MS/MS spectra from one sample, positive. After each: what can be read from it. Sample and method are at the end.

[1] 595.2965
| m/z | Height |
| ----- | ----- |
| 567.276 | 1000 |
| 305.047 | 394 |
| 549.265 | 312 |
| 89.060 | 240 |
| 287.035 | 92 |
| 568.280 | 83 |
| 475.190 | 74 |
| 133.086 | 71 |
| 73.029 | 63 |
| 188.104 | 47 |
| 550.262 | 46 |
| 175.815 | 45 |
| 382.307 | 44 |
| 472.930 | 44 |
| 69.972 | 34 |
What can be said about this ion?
Fragments with one fitting formula: 133.086 C6H13O3+, 89.060 C4H9O2+, 73.029 C3H5O2+. Commonly read as 89.060 (polyethylene glycol unit), though other structures fit. Eluted at 6.9 min.

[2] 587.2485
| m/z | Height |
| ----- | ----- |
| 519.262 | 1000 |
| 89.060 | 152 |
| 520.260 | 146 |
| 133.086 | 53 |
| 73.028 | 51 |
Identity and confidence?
Fragments with one fitting formula: 133.086 C6H13O3+, 89.060 C4H9O2+, 73.028 C3H5O2+. Commonly read as 89.060 (polyethylene glycol unit), though other structures fit. Eluted at 6.9 min.

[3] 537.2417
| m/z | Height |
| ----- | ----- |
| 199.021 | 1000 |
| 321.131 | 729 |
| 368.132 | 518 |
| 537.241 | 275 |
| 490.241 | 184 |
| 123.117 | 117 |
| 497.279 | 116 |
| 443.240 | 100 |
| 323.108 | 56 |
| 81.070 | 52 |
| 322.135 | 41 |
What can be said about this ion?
Fragments with one fitting formula: 123.117 C9H15+, 81.070 C6H9+. Eluted at 6.9 min.

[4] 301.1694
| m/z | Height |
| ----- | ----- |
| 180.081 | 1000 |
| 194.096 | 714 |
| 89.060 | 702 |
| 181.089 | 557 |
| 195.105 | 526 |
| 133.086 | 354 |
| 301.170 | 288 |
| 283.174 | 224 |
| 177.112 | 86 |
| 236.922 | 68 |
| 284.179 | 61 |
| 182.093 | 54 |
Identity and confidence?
Fragments with one fitting formula: 89.060 C4H9O2+. Commonly read as 89.060 (polyethylene glycol unit), though other structures fit. Eluted at 6.9 min.

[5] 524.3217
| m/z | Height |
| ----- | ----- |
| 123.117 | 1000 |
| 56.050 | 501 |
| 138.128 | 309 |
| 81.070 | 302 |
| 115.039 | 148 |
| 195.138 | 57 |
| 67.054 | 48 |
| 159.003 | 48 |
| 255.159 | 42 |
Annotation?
Best ion formula, uncertain: C28H46NO8+. Eluted at 7.0 min.
Annotated peaks: 56.050 C3H6N+ | 67.054 C5H7+ | 81.070 C6H9+ | 115.039 C5H7O3+ | 123.117 C9H15+ | 138.128 C9H16N+ | 195.138 C12H19O2+ | 255.159 C14H23O4+

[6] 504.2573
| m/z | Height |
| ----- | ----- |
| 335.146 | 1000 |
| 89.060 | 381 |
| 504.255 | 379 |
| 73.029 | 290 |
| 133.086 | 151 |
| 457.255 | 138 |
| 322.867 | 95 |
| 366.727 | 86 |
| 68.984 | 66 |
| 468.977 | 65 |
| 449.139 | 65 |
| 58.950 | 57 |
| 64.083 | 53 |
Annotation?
Ranked ion formulas (unconfirmed): C25H39NNaO8+ (61% of fragment height). Fragments with one fitting formula: 133.086 C6H13O3+, 89.060 C4H9O2+, 73.029 C3H5O2+. Commonly read as 133.086 (polyethylene glycol unit), 89.060 (polyethylene glycol unit), though other structures fit. Eluted at 7.1 min.

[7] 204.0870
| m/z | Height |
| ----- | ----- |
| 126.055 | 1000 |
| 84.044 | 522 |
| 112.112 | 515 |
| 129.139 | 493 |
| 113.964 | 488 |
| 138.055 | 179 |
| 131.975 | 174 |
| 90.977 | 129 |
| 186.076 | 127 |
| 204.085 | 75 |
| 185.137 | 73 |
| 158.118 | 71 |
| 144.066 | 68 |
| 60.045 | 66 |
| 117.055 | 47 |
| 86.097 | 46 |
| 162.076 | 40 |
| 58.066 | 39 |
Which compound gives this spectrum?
[M+H-H2O]+ of C8H15NO6; a weak lead is N-acetylglucosamine, CC(=O)NC1C(O)OC(CO)C(O)C1O or something close to it. Eluted at 7.1 min.
Annotated peaks: 60.045 C2H6NO+ (loss of C6H8O4) | 84.044 C4H6NO+ (loss of C4H8O4) | 86.097 C5H12N+ (loss of C3H2O5) | 117.055 C5H9O3+ (loss of C3H5NO2) | 126.055 C6H8NO2+ (loss of C2H6O3) | 138.055 C7H8NO2+ (loss of CH6O3) | 144.066 C6H10NO3+ (loss of C2H4O2) | 186.076 C8H12NO4+ (loss of H2O) | 204.085 C8H14NO5+ (precursor)
Candidates for C8H15NO6 [M+H-H2O]+, with the chance of each: N-acetylglucosamine, CC(=O)NC1C(O)OC(CO)C(O)C1O, p=0.15 | none of these, p=0.85

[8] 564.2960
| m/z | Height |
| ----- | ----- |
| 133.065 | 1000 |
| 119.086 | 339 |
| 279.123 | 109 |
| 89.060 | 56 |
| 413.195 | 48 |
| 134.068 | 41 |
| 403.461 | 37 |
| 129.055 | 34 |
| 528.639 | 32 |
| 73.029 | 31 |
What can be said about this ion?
Best ion formula, uncertain: C33H42NO7+. Eluted at 7.1 min.
Annotated peaks: 119.086 C9H11+ | 133.065 C9H9O+ | 279.123 C15H19O5+ | 413.195 C24H29O6+ (loss of C9H13NO)

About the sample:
Acquired on: Q Exactive
Study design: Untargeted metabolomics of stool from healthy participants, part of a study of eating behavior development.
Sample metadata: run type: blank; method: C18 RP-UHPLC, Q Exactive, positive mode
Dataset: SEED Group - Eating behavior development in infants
